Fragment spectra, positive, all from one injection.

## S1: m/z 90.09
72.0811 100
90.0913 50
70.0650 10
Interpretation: Fragments with one fitting formula: 72.0811 C4H10N+. Retention 526 s.

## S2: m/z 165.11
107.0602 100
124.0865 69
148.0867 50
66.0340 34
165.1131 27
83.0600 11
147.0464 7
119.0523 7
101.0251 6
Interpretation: Fragments with one fitting formula: 83.0600 C4H7N2+. Retention 526 s.

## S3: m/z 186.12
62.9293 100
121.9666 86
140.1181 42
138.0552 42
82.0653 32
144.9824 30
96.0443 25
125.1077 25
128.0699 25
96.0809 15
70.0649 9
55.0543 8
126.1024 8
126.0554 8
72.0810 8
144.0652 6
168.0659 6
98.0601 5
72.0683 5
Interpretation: Fragments with one fitting formula: 125.1077 C7H13N2+, 72.0810 C4H10N+. Retention 527 s.

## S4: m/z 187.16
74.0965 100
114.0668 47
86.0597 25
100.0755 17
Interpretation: No annotation. Retention 527 s.

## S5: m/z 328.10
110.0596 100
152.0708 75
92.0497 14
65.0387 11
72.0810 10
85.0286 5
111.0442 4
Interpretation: Fragments with one fitting formula: 152.0708 C8H10NO2+, 110.0596 C6H8NO+, 92.0497 C6H6N+, 72.0810 C4H10N+, 65.0387 C5H5+. Retention 527 s.

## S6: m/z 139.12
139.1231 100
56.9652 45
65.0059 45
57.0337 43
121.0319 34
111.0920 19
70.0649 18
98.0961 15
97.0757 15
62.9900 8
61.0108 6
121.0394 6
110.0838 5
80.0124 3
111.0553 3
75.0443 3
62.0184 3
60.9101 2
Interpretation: No annotation. Retention 528 s.

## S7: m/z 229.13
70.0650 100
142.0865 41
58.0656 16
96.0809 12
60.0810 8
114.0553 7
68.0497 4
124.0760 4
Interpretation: Fragments with one fitting formula: 142.0865 C7H12NO2+, 114.0553 C5H8NO2+, 96.0809 C6H10N+, 70.0650 C4H8N+, 60.0810 C3H10N+, 58.0656 C3H8N+. Commonly read as 70.0650 (proline immonium), though other structures fit. Retention 528 s.

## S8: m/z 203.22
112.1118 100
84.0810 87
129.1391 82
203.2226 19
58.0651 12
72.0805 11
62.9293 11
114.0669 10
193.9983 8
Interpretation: No confident match or formula. Retention 529 s.

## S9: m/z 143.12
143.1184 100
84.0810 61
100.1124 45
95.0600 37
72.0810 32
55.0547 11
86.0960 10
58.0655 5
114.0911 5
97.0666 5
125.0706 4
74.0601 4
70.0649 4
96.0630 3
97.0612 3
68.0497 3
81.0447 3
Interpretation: Fragments with one fitting formula: 100.1124 C6H14N+, 84.0810 C5H10N+, 72.0810 C4H10N+, 58.0655 C3H8N+, 55.0547 C4H7+. Commonly read as 84.0810 (lysine or pipecolate immonium), though other structures fit. Retention 529 s.

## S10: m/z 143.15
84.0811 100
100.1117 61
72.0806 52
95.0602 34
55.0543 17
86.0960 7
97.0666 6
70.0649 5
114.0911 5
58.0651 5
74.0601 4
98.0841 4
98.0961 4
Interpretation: Possibly a dimer of the ion at 72.0806. Retention 531 s.

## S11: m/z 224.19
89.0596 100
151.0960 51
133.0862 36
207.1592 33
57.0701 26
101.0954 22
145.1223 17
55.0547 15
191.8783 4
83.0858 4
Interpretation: Unknown. Retention 531 s.

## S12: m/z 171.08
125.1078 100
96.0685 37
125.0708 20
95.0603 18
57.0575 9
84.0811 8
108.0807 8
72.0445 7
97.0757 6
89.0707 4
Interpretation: Fragments with one fitting formula: 108.0807 C7H10N+. Retention 532 s.

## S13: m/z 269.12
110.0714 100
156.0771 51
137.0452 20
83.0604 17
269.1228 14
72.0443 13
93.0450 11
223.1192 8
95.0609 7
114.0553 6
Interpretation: Fragments with one fitting formula: 110.0714 C5H8N3+, 72.0443 C3H6NO+. Commonly read as 110.0714 (histidine immonium), though other structures fit. Retention 532 s.

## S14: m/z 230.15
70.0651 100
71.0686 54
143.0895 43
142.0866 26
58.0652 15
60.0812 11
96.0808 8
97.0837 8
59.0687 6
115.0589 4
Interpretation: Fragments with one fitting formula: 142.0866 C7H12NO2+, 96.0808 C6H10N+, 70.0651 C4H8N+, 60.0812 C3H10N+, 58.0652 C3H8N+. Commonly read as 70.0651 (proline immonium), though other structures fit. Retention 532 s.

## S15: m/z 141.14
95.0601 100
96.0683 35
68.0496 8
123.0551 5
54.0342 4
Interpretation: Fragments with one fitting formula: 68.0496 C4H6N+. Retention 532 s.

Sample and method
Source: Homo sapiens
Mass spectrometer: Q Exactive
Study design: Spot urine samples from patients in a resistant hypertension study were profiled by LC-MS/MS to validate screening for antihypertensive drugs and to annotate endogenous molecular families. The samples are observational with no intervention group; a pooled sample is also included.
Sample metadata: clinical group: resistant hypertension patients; method: pHILIC, Q Exactive, positive mode MS/MS; extract: chloroform/methanol/water (1:3:1); smoking: NonSmoker; material: urine
Study: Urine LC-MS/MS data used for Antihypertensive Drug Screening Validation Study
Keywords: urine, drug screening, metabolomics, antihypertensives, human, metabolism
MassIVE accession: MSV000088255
